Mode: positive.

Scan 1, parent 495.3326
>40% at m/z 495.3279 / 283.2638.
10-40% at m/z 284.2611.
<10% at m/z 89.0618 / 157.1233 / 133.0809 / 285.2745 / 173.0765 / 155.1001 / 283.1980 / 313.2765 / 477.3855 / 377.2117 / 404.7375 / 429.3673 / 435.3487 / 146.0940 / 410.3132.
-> Tentative composition C28H47O7+. A better scan would help confirm this. Eluted at 7.6 min.
Assigned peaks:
m/z 283.2638 C18H35O2+
m/z 495.3279 C28H47O7+ (precursor)

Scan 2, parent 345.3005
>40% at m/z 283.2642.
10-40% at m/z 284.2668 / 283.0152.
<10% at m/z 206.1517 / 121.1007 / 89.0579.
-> [M+H]+ of C20H40O4; probably 2-(2-hydroxyethoxy)ethyl hexadecanoate, CCCCCCCCCCCCCCCC(=O)OCCOCCO or a near isomer. Likely class: Fatty Acyls. Eluted at 7.6 min.
Candidates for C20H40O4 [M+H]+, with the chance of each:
2-(2-hydroxyethoxy)ethyl hexadecanoate, CCCCCCCCCCCCCCCC(=O)OCCOCCO (0.76)
something else (0.24)
Assigned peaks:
m/z 121.1007 C9H13+
m/z 283.2642 C18H35O2+ (loss of C2H6O2)

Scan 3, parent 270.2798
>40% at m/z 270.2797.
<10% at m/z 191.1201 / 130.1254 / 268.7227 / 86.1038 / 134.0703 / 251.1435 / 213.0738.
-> Ion formula C17H36NO+; adduct and structure open. A better scan would help confirm this. Eluted at 7.6 min.

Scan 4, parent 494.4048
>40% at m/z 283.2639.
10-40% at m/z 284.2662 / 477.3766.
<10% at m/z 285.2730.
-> Ion formula C26H56NO7+; adduct and structure open. Much of the strong signal is not assigned to this ion. Eluted at 7.5 min.

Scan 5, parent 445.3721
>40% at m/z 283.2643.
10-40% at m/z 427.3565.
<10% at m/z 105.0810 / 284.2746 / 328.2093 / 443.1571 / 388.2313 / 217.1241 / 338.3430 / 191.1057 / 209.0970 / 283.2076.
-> Candidate ion formulas, none certain: C26H53O3S+, score 0.11. Eluted at 7.5 min.

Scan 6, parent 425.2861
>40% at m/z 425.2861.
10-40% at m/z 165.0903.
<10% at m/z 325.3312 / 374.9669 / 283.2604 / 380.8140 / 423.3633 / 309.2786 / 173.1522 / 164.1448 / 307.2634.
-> Tentative composition C22H42NaO6+. A better scan would help confirm this. Eluted at 7.5 min.

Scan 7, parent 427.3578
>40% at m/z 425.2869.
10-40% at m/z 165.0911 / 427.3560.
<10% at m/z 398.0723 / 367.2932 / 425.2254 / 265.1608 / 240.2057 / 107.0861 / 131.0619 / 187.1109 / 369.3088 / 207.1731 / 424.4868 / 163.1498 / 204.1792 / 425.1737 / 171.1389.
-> Ion formula C29H47O2+; adduct and structure open. A better scan would help confirm this. Much of the strong signal is not assigned to this ion. Eluted at 7.5 min.

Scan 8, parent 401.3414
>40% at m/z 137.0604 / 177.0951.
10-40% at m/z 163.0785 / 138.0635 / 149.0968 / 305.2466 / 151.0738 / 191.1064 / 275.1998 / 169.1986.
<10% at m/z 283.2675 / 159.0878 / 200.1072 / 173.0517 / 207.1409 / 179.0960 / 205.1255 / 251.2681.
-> Ion C27H45O2+, likely [M+H]+ of C27H44O2; structure open. A better scan would help confirm this. Eluted at 7.5 min.
Candidates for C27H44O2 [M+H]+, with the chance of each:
CC(=CCCC(C)CCCC1(C)CCc2cc(O)cc(C)c2O1)CCCC(C)C (0.19)
CC(=CCCC1(C)CCc2cc(O)cc(C)c2O1)CCCC(C)CCCC(C)C (0.13)
CC(C)=CCCC(C)CCCC(C)CCCC1(C)CCc2cc(O)cc(C)c2O1 (0.09)
Cc1cc(O)cc2c1OC(C)(C=CCC(C)CCCC(C)CCCC(C)C)CC2 (0.06)
something else (0.53)
Assigned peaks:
m/z 137.0604 C8H9O2+
m/z 149.0968 C10H13O+
m/z 191.1064 C12H15O2+
m/z 275.1998 C18H27O2+ (loss of C9H18)
m/z 305.2466 C20H33O2+ (loss of C7H12)

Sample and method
Organism: Homo sapiens
Acquired on: maXis impact HD
Preparation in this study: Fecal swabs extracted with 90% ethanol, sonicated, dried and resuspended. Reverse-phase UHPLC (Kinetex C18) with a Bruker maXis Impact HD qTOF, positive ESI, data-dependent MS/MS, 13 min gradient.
Extract: 90% ethanol-water
Material: stool (fecal swab)
Method: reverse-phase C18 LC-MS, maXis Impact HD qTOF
Title: American Gut Phase 1 - Metabolomics
